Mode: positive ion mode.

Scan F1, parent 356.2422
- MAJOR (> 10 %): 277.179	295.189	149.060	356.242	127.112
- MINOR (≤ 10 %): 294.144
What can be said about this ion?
Ion formula probably C19H34NO5+. This scan alone may not settle the call. RT 4.5 min.
Assigned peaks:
m/z 356.242 precursor
m/z 277.179 C17H25O3+ (loss of C2H9NO2)
m/z 149.060 C9H9O2+
m/z 127.112 C8H15O+

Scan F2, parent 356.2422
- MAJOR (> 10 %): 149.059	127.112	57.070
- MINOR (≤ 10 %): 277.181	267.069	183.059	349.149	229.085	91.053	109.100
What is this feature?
Ion formula probably C19H34NO5+. RT 4.5 min.
Assigned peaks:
m/z 277.181 C17H25O3+ (loss of C2H9NO2)
m/z 149.059 C9H9O2+
m/z 127.112 C8H15O+
m/z 109.100 C8H13+
m/z 91.053 C7H7+
m/z 57.070 C4H9+

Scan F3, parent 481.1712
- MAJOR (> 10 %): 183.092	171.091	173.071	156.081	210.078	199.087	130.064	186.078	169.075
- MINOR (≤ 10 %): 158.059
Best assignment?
Likely calcium adduct ion: CaC14H36N3O10Cl+. RT 4.5 min.

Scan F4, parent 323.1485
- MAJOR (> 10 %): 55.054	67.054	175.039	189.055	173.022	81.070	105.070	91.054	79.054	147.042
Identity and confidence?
Likely metal adduct ion. RT 4.6 min.

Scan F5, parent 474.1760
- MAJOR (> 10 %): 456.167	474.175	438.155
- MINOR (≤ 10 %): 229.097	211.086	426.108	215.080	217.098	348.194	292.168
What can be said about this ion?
Ion formula probably C25H24N5O5+. This scan alone may not settle the call. RT 4.6 min.
Assigned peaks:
m/z 474.175 precursor
m/z 456.167 C25H22N5O4+ (loss of H2O)
m/z 438.155 C25H20N5O3+ (loss of 2 H2O)
m/z 229.097 C13H13N2O2+
m/z 217.098 C12H13N2O2+
m/z 211.086 C13H11N2O+
Possible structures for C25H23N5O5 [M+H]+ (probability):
0.28 Fumiquinazoline L, CC1(O)NC(=O)C(CC2(O)c3ccccc3N3C(=O)C4(CC4)NC32)n2c1nc1ccccc1c2=O
0.72 not listed

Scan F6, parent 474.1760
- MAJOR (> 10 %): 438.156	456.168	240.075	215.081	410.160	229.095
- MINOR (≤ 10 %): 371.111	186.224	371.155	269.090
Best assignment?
Ion formula probably C25H24N5O5+. This scan alone may not settle the call. RT 4.6 min.
Assigned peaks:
m/z 456.168 C25H22N5O4+ (loss of H2O)
m/z 438.156 C25H20N5O3+ (loss of 2 H2O)
m/z 410.160 C24H20N5O2+ (loss of CH2O2 + H2O)
m/z 215.081 C12H11N2O2+
Possible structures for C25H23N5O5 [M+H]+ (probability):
0.28 Fumiquinazoline L, CC1(O)NC(=O)C(CC2(O)c3ccccc3N3C(=O)C4(CC4)NC32)n2c1nc1ccccc1c2=O
0.72 not listed

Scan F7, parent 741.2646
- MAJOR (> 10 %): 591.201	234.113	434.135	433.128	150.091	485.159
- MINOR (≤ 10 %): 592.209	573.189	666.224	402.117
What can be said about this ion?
Small ions: 150.091 C9H12NO+. Tentative formulas, best first: C40H41N2O12+ (92% of fragment height). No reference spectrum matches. RT 4.6 min.

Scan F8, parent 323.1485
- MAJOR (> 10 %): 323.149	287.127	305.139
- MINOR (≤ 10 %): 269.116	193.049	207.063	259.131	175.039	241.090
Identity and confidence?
Ion C17H23O6+, likely [M+H]+ of C17H22O6; structure open. This scan alone may not settle the call. RT 4.6 min.
Assigned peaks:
m/z 323.149 precursor
m/z 305.139 C17H21O5+ (loss of H2O)
m/z 287.127 C17H19O4+ (loss of 2 H2O)
m/z 193.049 C10H9O4+
m/z 175.039 C10H7O3+

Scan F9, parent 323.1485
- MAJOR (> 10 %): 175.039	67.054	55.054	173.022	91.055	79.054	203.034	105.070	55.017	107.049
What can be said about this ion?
Likely metal adduct ion. RT 4.6 min.

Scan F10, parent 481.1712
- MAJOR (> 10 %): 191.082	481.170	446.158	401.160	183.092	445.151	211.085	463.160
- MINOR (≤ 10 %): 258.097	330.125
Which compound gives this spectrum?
Ion C24H25N4O7+, likely [M+H]+ of C24H24N4O7; structure open. RT 4.6 min.
Assigned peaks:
m/z 481.170 precursor
m/z 463.160 C24H23N4O6+ (loss of H2O)
m/z 446.158 C24H22N4O5+•
m/z 445.151 C24H21N4O5+ (loss of 2 H2O)
m/z 258.097 C11H16NO6+
m/z 211.085 C13H11N2O+
m/z 191.082 C10H11N2O2+
m/z 183.092 C12H11N2+
Possible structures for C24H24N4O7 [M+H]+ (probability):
0.10 CC(O)c1nc2ccccc2c(=O)n1C(CC1(O)c2ccccc2N2C(=O)C(C)N(O)C21)C(=O)O (in silico)
0.90 not listed

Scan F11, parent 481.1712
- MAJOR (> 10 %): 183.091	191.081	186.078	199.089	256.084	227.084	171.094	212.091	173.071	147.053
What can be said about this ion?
Ion C24H25N4O7+, likely [M+H]+ of C24H24N4O7; structure open. RT 4.6 min.
Assigned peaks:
m/z 256.084 C14H12N2O3+•
m/z 212.091 C10H14NO4+
m/z 191.081 C10H11N2O2+
m/z 186.078 C11H10N2O+•
m/z 183.091 C12H11N2+
m/z 173.071 C10H9N2O+

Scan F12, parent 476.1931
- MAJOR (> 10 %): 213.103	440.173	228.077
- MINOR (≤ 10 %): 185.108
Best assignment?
Ion C25H26N5O5+, likely [M+H]+ of C25H25N5O5; structure open. RT 4.7 min.

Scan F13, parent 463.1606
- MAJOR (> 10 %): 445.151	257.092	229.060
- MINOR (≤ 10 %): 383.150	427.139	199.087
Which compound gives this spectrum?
Ion C24H23N4O6+, likely [M+H]+ of C24H22N4O6; structure open. RT 4.7 min.
Assigned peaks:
m/z 445.151 C24H21N4O5+ (loss of H2O)
m/z 427.139 C24H19N4O4+ (loss of 2 H2O)
m/z 257.092 C14H13N2O3+
m/z 229.060 C12H9N2O3+
m/z 199.087 C12H11N2O+

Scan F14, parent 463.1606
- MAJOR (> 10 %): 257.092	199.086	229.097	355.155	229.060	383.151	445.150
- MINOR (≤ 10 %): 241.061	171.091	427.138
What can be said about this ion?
Ion C24H23N4O6+, likely [M+H]+ of C24H22N4O6; structure open. RT 4.7 min.
Assigned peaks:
m/z 445.150 C24H21N4O5+ (loss of H2O)
m/z 427.138 C24H19N4O4+ (loss of 2 H2O)
m/z 383.151 C23H19N4O2+ (loss of CH4O4)
m/z 257.092 C14H13N2O3+
m/z 241.061 C13H9N2O3+
m/z 229.097 C13H13N2O2+
m/z 229.060 C12H9N2O3+
m/z 199.086 C12H11N2O+
m/z 171.091 C11H11N2+
Possible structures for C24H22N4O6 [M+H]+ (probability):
0.11 CC(=O)c1nc2ccccc2c(=O)n1C(CC1(O)c2ccccc2N2C(=O)C(C)NC21)C(=O)O (in silico)
0.06 CC1NC2N(C1=O)c1ccccc1C21CC(n2c(C(O)CO)nc3ccccc3c2=O)C(=O)O1 (in silico)
0.83 not listed

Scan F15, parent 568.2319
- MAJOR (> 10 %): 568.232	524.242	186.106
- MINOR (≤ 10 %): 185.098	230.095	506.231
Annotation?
Precursor loses CO2 to 524.242. Tentative formulas, best first: C26H38N3O9S+ (95% of fragment height). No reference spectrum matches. RT 4.7 min.

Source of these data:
Species: Penicillium atrosanguineum
Acquired on: 6545 Q-TOF LC/MS
Preparation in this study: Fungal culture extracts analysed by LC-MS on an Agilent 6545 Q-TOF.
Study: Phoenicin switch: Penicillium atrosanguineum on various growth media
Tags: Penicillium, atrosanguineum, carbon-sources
